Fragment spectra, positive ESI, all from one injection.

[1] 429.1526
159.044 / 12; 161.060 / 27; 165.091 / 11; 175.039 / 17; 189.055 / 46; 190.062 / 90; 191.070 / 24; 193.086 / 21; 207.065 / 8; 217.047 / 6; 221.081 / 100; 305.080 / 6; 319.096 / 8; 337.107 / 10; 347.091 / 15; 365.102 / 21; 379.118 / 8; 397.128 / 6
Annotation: Likely formula C23H24O8 ([M+H]+, ion C23H25O8+). RT = 280 s.
Assigned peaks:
159.044 C10H7O2+
161.060 C10H9O2+
165.091 C10H13O2+
175.039 C10H7O3+
189.055 C11H9O3+
190.062 C11H10O3+•
191.070 C11H11O3+
193.086 C11H13O3+
207.065 C11H11O4+
221.081 C12H13O4+
319.096 C20H15O4+
337.107 C20H17O5+ loss of C3H8O3
347.091 C21H15O5+ loss of C2H10O3
365.102 C21H17O6+ loss of C2H8O2
379.118 C22H19O6+ loss of CH6O2
397.128 C22H21O7+ loss of CH4O
Possible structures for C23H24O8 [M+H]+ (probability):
18% COC(=O)C=Cc1ccc(OCOc2ccc(C=CC(=O)OC)cc2OC)c(OC)c1
7% COC(=O)C=Cc1cc(OC)c2c(c1)C(C(=O)OC)C(c1ccc(OC)c(OC)c1)O2
75% other

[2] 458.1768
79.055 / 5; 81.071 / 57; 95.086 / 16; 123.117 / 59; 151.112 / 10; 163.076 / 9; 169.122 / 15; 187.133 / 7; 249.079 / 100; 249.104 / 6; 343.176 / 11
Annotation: Small ions: 169.122 C10H17O2+, 151.112 C10H15O+, 123.117 C9H15+, 95.086 C7H11+, 79.055 C6H7+. RT = 282 s

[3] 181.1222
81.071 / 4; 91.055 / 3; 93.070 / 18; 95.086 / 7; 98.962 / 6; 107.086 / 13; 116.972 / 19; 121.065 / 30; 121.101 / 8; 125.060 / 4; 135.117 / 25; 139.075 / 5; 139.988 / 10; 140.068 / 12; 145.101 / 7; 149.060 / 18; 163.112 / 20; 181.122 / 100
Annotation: [M+H]+ of C11H16O2, probably Dihydroactinidiolide, CC1(C)CCCC2(C)OC(=O)C=C12. RT = 283 s.
Assigned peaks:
81.071 C6H9+
91.055 C7H7+ loss of C4H10O2
93.070 C7H9+ loss of C4H8O2
95.086 C7H11+ loss of C4H6O2
107.086 C8H11+ loss of C3H6O2
121.065 C8H9O+ loss of C3H8O
121.101 C9H13+ loss of C2H4O2
125.060 C7H9O2+ loss of C4H8
135.117 C10H15+ loss of CH2O2
139.075 C8H11O2+ loss of C3H6
145.101 C11H13+ loss of 2 H2O
163.112 C11H15O+ loss of H2O
181.122 C11H17O2+ (precursor)
Possible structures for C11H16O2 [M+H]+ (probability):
87% Dihydroactinidiolide, CC1(C)CCCC2(C)OC(=O)C=C12
13% other

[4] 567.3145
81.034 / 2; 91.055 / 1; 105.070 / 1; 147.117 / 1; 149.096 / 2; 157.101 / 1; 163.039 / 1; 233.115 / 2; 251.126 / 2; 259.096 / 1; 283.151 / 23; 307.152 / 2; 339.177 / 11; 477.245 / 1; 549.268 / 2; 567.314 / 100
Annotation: Likely formula C28H48O10 ([M+Na]+, ion C28H48NaO10+). This scan alone may not settle the call. RT = 284 s.
Assigned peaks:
81.034 C5H5O+
91.055 C7H7+
105.070 C8H9+
147.117 C11H15+
149.096 C10H13O+
157.101 C12H13+
163.039 C9H7O3+
233.115 C12H18NaO3+
251.126 C12H20NaO4+
259.096 C15H15O4+
283.151 C13H24NaO5+
307.152 C15H24NaO5+
339.177 C16H28NaO6+
477.245 C24H38NaO8+ loss of C4H10O2
567.314 C28H48NaO10+ (precursor)

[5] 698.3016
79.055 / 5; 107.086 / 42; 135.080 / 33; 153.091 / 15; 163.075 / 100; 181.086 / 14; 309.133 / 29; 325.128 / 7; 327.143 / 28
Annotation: Ion formula probably C33H48NO15+. RT = 284 s.
Assigned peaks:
79.055 C6H7+
107.086 C8H11+
135.080 C9H11O+
153.091 C9H13O2+
163.075 C10H11O2+
181.086 C10H13O3+
309.133 C16H21O6+
325.128 C16H21O7+

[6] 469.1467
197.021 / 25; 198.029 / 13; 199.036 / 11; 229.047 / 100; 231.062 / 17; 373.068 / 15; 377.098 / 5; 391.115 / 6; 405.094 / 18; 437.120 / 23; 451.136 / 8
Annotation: Ion formula probably C23H26NaO9+. Possibly formed in the source. RT = 286 s.
Assigned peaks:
197.021 C10H6NaO3+
198.029 C10H7NaO3+•
199.036 C10H8NaO3+
229.047 C11H10NaO4+
231.062 C11H12NaO4+
391.115 C21H20NaO6+ loss of C2H6O3
437.120 C22H22NaO8+ loss of CH4O
451.136 C23H24NaO8+ loss of H2O

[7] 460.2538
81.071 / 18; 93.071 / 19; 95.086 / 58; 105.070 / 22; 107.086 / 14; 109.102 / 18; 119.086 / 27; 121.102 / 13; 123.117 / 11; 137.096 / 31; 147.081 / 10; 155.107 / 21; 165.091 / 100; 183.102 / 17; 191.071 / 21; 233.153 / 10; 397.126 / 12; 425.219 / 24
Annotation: Ion formula probably C22H38NO9+. RT = 287 s.
Assigned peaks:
81.071 C6H9+
93.071 C7H9+
95.086 C7H11+
105.070 C8H9+
107.086 C8H11+
109.102 C8H13+
119.086 C9H11+
121.102 C9H13+
123.117 C9H15+
137.096 C9H13O+
147.081 C10H11O+
155.107 C9H15O2+
165.091 C10H13O2+
183.102 C10H15O3+
191.071 C11H11O3+
233.153 C15H21O2+

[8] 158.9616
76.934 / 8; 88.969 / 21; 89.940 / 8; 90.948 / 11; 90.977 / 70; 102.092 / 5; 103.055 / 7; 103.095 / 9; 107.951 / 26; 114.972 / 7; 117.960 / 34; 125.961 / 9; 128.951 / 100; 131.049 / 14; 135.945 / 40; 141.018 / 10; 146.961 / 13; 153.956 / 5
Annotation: Reads as inorganic or metal-containing ion. RT = 291 s

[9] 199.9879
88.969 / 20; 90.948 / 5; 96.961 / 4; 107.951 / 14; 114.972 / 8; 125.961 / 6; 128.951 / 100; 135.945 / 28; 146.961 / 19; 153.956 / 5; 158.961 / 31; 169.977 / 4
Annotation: Reads as inorganic or metal-containing ion. RT = 293 s

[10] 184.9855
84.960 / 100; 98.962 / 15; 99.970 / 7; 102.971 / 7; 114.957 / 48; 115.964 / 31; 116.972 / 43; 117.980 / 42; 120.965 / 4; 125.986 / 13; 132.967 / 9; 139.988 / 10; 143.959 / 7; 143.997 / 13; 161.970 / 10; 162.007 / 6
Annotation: Reads as inorganic or metal-containing ion. RT = 295 s

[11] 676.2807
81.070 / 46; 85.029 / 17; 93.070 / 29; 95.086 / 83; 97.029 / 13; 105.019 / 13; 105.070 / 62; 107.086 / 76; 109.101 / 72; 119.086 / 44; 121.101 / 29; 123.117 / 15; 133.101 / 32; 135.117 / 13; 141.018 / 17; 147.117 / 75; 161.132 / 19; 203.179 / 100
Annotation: Likely formula C30H42O16 ([M+NH4]+, ion C30H46NO16+). RT = 298 s.
Assigned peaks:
81.070 C6H9+
85.029 C4H5O2+
93.070 C7H9+
95.086 C7H11+
97.029 C5H5O2+
105.019 C3H5O4+
105.070 C8H9+
107.086 C8H11+
109.101 C8H13+
119.086 C9H11+
121.101 C9H13+
123.117 C9H15+
133.101 C10H13+
135.117 C10H15+
141.018 C6H5O4+
147.117 C11H15+
161.132 C12H17+
203.179 C15H23+

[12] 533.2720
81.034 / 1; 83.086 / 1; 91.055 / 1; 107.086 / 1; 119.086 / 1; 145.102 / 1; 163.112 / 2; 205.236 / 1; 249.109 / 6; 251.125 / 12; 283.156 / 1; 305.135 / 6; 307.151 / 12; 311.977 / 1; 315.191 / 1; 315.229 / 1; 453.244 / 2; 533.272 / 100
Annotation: Likely formula C27H42O9 ([M+Na]+, ion C27H42NaO9+). RT = 301 s.
Assigned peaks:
81.034 C5H5O+
83.086 C6H11+
91.055 C7H7+
107.086 C8H11+
119.086 C9H11+
145.102 C11H13+
163.112 C11H15O+
249.109 C12H18NaO4+
251.125 C12H20NaO4+
307.151 C15H24NaO5+
315.229 C19H32NaO2+
533.272 C27H42NaO9+ (precursor)

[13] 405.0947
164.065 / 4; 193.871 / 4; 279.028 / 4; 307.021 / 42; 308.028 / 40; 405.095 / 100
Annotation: Ion formula probably C21H18NaO7+. This scan alone may not settle the call. RT = 303 s

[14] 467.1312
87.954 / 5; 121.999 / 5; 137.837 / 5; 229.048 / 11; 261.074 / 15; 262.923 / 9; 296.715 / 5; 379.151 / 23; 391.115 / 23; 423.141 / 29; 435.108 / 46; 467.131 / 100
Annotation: Likely formula C23H24O9 ([M+Na]+, ion C23H24NaO9+). RT = 307 s

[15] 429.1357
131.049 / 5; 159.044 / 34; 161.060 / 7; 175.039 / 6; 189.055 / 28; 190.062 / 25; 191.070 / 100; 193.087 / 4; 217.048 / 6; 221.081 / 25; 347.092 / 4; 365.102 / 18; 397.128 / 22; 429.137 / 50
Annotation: Ion formula probably C17H26NaO11+. RT = 320 s.
Assigned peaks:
131.049 C9H7O+
159.044 C10H7O2+
161.060 C10H9O2+
175.039 C10H7O3+
189.055 C11H9O3+
190.062 C11H10O3+•
191.070 C11H11O3+
193.087 C11H13O3+
217.048 C10H10NaO4+
221.081 C12H13O4+
429.137 C17H26NaO11+ (precursor)
Possible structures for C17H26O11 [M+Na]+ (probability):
38% Ipolamiide, COC(=O)C1=COC(OC2OC(CO)C(O)C(O)C2O)C2C(C)(O)CCC12O
3% Shanzhiside methyl ester, COC(=O)C1=COC(OC2OC(CO)C(O)C(O)C2O)C2C1C(O)CC2(C)O
59% other

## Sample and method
Species: Stachytarpheta cayennensis
Acquired on: Q Exactive
Preparation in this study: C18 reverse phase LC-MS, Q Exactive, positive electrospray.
This injection: latitude and longitude as deposited: 21.63 N, 158.04 W; extract: methanol-water (4:1); material: plant; method: C18 reverse phase, positive mode, Q Exactive
Title: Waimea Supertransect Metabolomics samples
